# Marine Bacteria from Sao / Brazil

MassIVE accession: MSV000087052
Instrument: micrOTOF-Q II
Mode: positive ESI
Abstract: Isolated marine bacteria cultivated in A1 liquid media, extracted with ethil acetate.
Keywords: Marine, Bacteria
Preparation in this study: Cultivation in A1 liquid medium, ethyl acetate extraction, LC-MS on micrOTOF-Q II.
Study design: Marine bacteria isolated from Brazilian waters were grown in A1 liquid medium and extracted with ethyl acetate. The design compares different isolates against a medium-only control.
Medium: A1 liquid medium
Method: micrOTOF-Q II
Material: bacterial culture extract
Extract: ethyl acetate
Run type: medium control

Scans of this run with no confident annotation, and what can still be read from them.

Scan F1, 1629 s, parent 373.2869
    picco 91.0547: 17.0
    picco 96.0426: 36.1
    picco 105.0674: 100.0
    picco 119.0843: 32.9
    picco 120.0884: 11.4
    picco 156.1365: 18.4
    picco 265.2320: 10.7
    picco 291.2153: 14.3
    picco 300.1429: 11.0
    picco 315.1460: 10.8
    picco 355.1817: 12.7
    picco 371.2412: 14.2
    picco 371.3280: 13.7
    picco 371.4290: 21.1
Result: Fragments with one fitting formula: 91.0547 C7H7+.

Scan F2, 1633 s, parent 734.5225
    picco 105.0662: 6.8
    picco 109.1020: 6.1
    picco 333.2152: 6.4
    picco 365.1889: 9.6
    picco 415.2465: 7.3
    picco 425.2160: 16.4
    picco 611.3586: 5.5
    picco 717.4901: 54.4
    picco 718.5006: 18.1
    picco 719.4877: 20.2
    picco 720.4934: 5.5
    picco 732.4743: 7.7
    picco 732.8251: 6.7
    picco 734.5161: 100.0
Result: Mass differences fit NH3 to 717.4901. Fragments with one fitting formula: 109.1020 C8H13+. Ranked ion formulas (unconfirmed): C40H73NNaO9+ (score 0.09, explains 79%).

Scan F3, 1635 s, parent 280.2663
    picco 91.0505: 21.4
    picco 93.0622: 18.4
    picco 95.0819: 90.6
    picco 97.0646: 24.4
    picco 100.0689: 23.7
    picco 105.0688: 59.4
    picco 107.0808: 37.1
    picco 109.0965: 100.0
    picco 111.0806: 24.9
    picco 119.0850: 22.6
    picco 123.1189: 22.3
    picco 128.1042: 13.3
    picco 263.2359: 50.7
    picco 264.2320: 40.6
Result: Best ion formula, uncertain: C18H34NO+. Much of the strong signal is not assigned to this ion.
